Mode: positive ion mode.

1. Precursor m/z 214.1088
> 93.0454  130 (C5H5N2+)
> 95.0608  140 (C5H7N2+)
> 107.0608  197 (C6H7N2+)
> 109.0766  182 (C6H9N2+)
> 122.0712  149 (C6H8N3+)
> 134.0711  999 (C7H8N3+)
> 148.0870  175 (C8H10N3+)
> 158.0712  135 (C9H8N3+)
> 161.0824  146 (C8H9N4+)
> 174.0785  140 (C8H8N5+)
> 175.0982  673 (C9H11N4+)
> 176.1059  751
> 189.1133  207
> 199.0985  152
Call: C11H12N5+; most likely C11H11N5 as [M+H]+. No structure assigned. A better scan would help confirm this. (p = 0.86). Retention time: 10.1 min.

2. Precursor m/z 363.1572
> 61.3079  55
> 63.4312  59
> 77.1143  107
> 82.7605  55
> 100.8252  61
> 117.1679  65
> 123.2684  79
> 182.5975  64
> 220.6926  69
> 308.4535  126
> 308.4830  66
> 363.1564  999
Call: Composition C21H24NaO4+; not identified further. Another ion of the same compound would help confirm this. Retention time: 5.1 min.

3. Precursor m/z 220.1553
> 109.0766  187 (C6H9N2+)
> 110.0721  218 (C5H8N3+)
> 111.0923  226 (C6H11N2+)
> 112.0876  236 (C5H10N3+)
> 136.0870  148 (C7H10N3+)
> 137.0827  171 (C6H9N4+)
> 137.1073  134 (C8H13N2+)
> 138.1032  133 (C7H12N3+)
> 162.1036  126 (C9H12N3+)
> 177.1140  210
> 178.1093  145 (C8H12N5+)
> 179.0934  181
> 203.1306  262 (C11H15N4+)
> 220.1564  999 (C11H18N5+ (precursor))
Call: Tentative composition C11H18N5+. Another ion of the same compound would help confirm this. (p = 0.80). Retention time: 10.1 min.

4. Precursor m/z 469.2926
> 77.0606  51 (C3H9O2+)
> 141.1275  139 (C9H17O+)
> 264.7699  60
> 329.1724  495 (C18H26NaO4+)
> 338.8750  54
> 469.2925  999 (C27H42NaO5+ (precursor))
Call: Tentative composition C27H42NaO5+. Another ion of the same compound would help confirm this. (p = 0.60). Retention time: 7.0 min.

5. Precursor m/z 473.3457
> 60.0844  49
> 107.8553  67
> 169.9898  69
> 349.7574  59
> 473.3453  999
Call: Composition C24H50NaO7+; not identified further. Another ion of the same compound would help confirm this. Retention time: 5.9 min.

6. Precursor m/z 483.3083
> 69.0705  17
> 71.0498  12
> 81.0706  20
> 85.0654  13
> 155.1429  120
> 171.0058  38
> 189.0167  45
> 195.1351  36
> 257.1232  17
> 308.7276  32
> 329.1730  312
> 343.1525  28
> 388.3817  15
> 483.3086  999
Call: Tentative formulas, best first: C23H48O8P+ (78% of fragment height). Top candidate: [M+H]+ of C23H47O8P. If C23H48O8P+: peaks explained: 343.1525 C13H28O8P+, 329.1730 C13H30O7P+, 189.0167 C3H10O7P+, 171.0058 C3H8O6P+, 155.1429 C10H19O+, 85.0654 C5H9O+, 81.0706 C6H9+, 69.0705 C5H9+. Retention time: 7.1 min.

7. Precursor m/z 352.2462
> 53.9481  33
> 81.0192  999 (CH5O4+)
> 82.9609  40
> 94.0269  239 (C3H5NNaO+)
> 108.0426  71 (C4H7NNaO+)
> 150.0895  211 (C7H13NNaO+)
> 165.1125  193 (C7H17O4+)
> 180.1002  67 (C8H15NNaO2+)
> 194.1155  630 (C9H17NNaO2+)
> 202.8353  42
> 210.1100  203 (C9H17NNaO3+)
> 251.7828  41
> 275.2564  50
Call: C18H35NNaO4+; most likely C18H35NO4 as [M+Na]+. No structure assigned. (p = 0.77). Retention time: 5.8 min.
Chance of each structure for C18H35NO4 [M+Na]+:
  CCCCCCCCC1OOC(CCCCCCCC(N)=O)O1 (in silico) 19%
  not listed 81%

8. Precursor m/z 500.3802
> 57.0343  76 (C3H5O+)
> 59.0500  999 (C3H7O+)
> 65.9018  53
> 97.9011  61
> 99.0810  62 (C6H11O+)
> 117.0913  471 (C6H13O2+)
> 175.1332  194 (C9H19O3+)
> 180.1690  69
> 183.0102  67
> 194.2227  73
> 338.0265  71
> 441.9050  88
Call: Likely PPG (8), CC(O)COC(C)COC(C)COC(C)COC(C)COC(C)COC(C)COC(C)CO (C24H50O9, [M+NH4]+). Class: Organooxygen compounds. (p = 0.70). Retention time: 4.0 min.
Chance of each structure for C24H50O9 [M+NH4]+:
  PPG (8), CC(O)COC(C)COC(C)COC(C)COC(C)COC(C)COC(C)COC(C)CO 70%
  CC(O)COC(C)COC(C)COC(C)COCC(C)OCC(C)OCC(C)OCC(C)O 6%
  not listed 24%

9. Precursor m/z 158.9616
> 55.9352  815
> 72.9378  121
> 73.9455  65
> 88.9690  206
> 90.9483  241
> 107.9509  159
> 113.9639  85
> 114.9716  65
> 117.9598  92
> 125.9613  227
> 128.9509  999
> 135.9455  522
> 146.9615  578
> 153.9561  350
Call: Reads as inorganic or metal-containing ion. (p = 0.80). Retention time: 1.2 min.

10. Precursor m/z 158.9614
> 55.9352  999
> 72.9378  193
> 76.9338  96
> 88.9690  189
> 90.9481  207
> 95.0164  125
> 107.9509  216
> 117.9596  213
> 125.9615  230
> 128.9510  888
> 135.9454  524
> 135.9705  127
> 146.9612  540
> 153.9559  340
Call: Reads as inorganic or metal-containing ion. (p = 0.80). Retention time: 2.4 min.

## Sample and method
Instrument: Q Exactive
Method: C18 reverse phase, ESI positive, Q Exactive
Run type: blank
Project: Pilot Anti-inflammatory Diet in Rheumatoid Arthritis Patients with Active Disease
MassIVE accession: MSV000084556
